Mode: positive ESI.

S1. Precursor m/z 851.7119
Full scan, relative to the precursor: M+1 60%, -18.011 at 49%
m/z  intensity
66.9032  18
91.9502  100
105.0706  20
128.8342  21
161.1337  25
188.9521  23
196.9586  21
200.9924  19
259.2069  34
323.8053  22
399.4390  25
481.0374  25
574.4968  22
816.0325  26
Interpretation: Best ion formula, uncertain: C55H95O6+. Some main peaks are unassigned, so the spectrum may be mixed. Elutes at 18.1 min. CE 27.5.

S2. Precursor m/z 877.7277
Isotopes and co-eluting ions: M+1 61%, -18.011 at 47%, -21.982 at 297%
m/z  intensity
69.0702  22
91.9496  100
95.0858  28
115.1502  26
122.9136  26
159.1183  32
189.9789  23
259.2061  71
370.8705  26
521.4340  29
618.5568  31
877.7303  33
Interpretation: Small ions: 159.1183 C12H15+, 95.0858 C7H11+, 69.0702 C5H9+. Elutes at 18.1 min. CE 27.5.

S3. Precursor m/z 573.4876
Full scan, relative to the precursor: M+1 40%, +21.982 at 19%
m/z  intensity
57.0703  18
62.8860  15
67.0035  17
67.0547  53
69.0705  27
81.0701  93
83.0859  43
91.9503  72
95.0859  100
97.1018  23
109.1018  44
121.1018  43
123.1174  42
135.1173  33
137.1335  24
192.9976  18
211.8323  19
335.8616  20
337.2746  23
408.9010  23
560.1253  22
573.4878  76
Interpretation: Best ion formula, uncertain: C37H65O4+. Elutes at 18.2 min. CE 27.5.
Peaks: 57.0703 C4H9+ | 67.0035 H3O4+ | 67.0547 C5H7+ | 69.0705 C5H9+ | 81.0701 C6H9+ | 83.0859 C6H11+ | 95.0859 C7H11+ | 97.1018 C7H13+ | 109.1018 C8H13+ | 121.1018 C9H13+ | 123.1174 C9H15+ | 135.1173 C10H15+ | 137.1335 C10H17+ | 337.2746 C21H37O3+ | 573.4878 precursor

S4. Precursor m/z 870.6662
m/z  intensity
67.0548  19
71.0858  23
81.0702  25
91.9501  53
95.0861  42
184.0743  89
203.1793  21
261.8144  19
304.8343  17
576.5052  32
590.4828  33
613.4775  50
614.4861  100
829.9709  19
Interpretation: Small ions: 95.0861 C7H11+, 81.0702 C6H9+, 71.0858 C5H11+, 67.0548 C5H7+. The spectrum may be mixed. Elutes at 18.2 min. CE 27.5.

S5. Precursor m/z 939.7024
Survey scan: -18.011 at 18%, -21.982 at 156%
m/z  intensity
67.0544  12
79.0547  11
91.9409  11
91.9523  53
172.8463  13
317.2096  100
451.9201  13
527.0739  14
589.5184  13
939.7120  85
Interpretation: Small ions: 79.0547 C6H7+, 67.0544 C5H7+. Elutes at 18.3 min. CE 27.5.

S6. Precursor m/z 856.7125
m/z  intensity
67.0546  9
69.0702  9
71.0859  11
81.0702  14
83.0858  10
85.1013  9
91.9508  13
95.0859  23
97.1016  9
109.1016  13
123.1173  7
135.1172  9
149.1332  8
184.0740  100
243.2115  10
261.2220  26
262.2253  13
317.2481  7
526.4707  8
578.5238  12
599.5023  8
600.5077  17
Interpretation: Likely formula C50H98NO7P ([M+H]+, ion C50H99NO7P+). This scan alone may not settle the call. The spectrum may be mixed. Elutes at 18.3 min. CE 27.5.
Peaks: 67.0546 C5H7+ | 69.0702 C5H9+ | 71.0859 C5H11+ | 81.0702 C6H9+ | 83.0858 C6H11+ | 85.1013 C6H13+ | 95.0859 C7H11+ | 97.1016 C7H13+ | 109.1016 C8H13+ | 123.1173 C9H15+ | 135.1172 C10H15+ | 149.1332 C11H17+ | 184.0740 C5H15NO4P+ | 243.2115 C18H27+ | 261.2220 C18H29O+ | 317.2481 C21H33O2+

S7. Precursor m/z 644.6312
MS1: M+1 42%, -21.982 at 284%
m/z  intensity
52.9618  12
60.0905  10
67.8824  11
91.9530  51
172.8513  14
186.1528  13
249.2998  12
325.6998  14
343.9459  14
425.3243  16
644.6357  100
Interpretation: The ion is C41H83NNaO2+. This ion alone may not settle the call. Some main peaks are unassigned, so the spectrum may be mixed. Elutes at 18.3 min. CE 27.5.

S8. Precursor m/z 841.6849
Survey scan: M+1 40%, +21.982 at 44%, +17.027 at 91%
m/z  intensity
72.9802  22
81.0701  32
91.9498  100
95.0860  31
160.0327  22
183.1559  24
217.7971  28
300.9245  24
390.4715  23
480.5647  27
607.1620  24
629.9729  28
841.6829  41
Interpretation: Small ions: 95.0860 C7H11+, 81.0701 C6H9+. Elutes at 18.3 min. CE 27.5.

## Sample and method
Organism: Mus musculus
Acquired on: Thermo Q Exactive Orbitrap
Medium: control diet
Treatment: vehicle
Material: blood plasma
Sample metadata: sample source: Plasma
Project: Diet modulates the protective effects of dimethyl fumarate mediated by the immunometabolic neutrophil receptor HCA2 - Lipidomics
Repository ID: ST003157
